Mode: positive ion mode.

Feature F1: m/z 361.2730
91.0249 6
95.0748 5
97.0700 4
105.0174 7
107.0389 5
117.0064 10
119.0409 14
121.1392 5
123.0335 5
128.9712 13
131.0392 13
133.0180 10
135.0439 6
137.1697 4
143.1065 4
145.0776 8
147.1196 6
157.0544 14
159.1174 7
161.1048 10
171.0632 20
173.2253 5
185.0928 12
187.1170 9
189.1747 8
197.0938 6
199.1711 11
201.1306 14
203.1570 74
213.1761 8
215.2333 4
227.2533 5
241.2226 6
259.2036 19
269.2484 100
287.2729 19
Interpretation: Ion formula probably C23H37O3+. Some main peaks are unassigned, so the spectrum may be mixed. Retention time: 16.3 min.

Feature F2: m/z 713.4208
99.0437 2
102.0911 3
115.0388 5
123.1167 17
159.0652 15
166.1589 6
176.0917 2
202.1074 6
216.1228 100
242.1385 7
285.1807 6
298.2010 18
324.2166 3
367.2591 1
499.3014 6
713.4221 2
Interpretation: Ion formula probably C36H61N2O12+. Retention time: 14.9 min.
Annotated peaks: m/z 115.0388 C5H7O3+ | m/z 123.1167 C9H15+ | m/z 159.0652 C7H11O4+ | m/z 166.1589 C11H20N+ | m/z 202.1074 C9H16NO4+ | m/z 216.1228 C10H18NO4+ | m/z 242.1385 C12H20NO4+ | m/z 285.1807 C14H25N2O4+ | m/z 298.2010 C16H28NO4+ | m/z 499.3014 C25H43N2O8+ | m/z 713.4221 precursor

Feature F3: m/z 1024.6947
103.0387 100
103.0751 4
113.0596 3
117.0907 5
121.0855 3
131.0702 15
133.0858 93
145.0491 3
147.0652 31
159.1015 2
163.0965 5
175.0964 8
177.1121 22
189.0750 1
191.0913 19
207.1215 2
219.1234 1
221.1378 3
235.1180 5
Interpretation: Low-mass fragments fit 133.0858 C6H13O3+, 131.0702 C6H11O3+, 103.0387 C4H7O3+. Often a marker: 133.0858 (polyethylene glycol unit); isomers are possible. No formula scored well. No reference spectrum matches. Retention time: 17.2 min.

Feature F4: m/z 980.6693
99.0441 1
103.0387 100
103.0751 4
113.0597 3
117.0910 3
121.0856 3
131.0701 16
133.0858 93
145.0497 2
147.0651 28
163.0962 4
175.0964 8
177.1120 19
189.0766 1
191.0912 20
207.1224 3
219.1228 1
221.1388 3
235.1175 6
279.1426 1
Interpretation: Low-mass fragments fit 133.0858 C6H13O3+, 103.0387 C4H7O3+. Often a marker: 133.0858 (polyethylene glycol unit); isomers are possible. No formula scored well. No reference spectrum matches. Retention time: 17.4 min.

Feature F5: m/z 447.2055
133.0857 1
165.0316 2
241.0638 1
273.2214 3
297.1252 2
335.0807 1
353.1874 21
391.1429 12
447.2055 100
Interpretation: Losses from the precursor: C4H8 to 391.1429. Candidate ion formulas, none certain: C22H31N4O4S+ 0.15. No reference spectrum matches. Retention time: 10.9 min.

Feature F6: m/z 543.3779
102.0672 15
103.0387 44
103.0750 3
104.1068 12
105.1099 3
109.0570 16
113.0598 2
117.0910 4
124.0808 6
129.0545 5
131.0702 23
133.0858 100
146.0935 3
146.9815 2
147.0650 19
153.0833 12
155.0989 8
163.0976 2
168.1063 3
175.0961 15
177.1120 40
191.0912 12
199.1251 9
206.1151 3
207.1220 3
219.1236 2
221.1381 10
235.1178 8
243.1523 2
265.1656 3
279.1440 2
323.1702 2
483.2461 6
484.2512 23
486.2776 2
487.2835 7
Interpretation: Low-mass fragments fit 131.0702 C6H11O3+, 129.0545 C6H9O3+, 104.1068 C5H14NO+, 103.0387 C4H7O3+. No formula scored well. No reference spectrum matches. Retention time: 17.1 min.

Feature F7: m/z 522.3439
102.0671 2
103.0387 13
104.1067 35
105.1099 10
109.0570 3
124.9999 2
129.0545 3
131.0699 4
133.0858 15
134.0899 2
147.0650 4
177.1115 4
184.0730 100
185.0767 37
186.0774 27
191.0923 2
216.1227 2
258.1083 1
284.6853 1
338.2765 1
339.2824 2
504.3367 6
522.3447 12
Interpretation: Low-mass fragments fit 104.1067 C5H14NO+, 103.0387 C4H7O3+. Often a marker: 104.1067 (choline); isomers are possible. No formula scored well. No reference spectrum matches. Retention time: 16.9 min.

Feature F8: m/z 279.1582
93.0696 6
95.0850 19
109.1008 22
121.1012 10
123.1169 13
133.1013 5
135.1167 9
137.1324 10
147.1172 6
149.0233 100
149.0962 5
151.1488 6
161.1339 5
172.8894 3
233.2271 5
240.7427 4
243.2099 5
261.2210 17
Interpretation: Likely formula C16H22O4 ([M+H]+, ion C16H23O4+). Class: Benzene and substituted derivatives. Retention time: 13.4 min.
Annotated peaks: m/z 93.0696 C7H9+ | m/z 95.0850 C7H11+ | m/z 109.1008 C8H13+ | m/z 121.1012 C9H13+ | m/z 123.1169 C9H15+ | m/z 133.1013 C10H13+ | m/z 135.1167 C10H15+ | m/z 137.1324 C10H17+ | m/z 147.1172 C11H15+ | m/z 149.0233 C8H5O3+ | m/z 149.0962 C10H13O+ | m/z 151.1488 C11H19+
Structure candidates for C16H22O4 [M+H]+, most likely first: Dibutyl phthalate, CCCCOC(=O)c1ccccc1C(=O)OCCCC: 0.30 | Diisobutyl phthalate, CC(C)COC(=O)c1ccccc1C(=O)OCC(C)C: 0.07 | MEHP, CCCCC(CC)COC(=O)c1ccccc1C(=O)O: 0.05 | something else: 0.58

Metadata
Sample origin: Papio anubis
Mass spectrometer: LTQ Orbitrap Velos (Thermo Scientific)
Study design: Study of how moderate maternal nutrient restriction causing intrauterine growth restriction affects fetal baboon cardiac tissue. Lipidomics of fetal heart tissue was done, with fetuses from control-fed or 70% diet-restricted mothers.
Preparation in this study: Lipid extraction from fetal left ventricle tissue; nanoACQUITY UPLC HSS T3 reverse-phase column, positive ESI, LTQ Orbitrap Velos, m/z 200-2000.
Material: fetal cardiac tissue
Data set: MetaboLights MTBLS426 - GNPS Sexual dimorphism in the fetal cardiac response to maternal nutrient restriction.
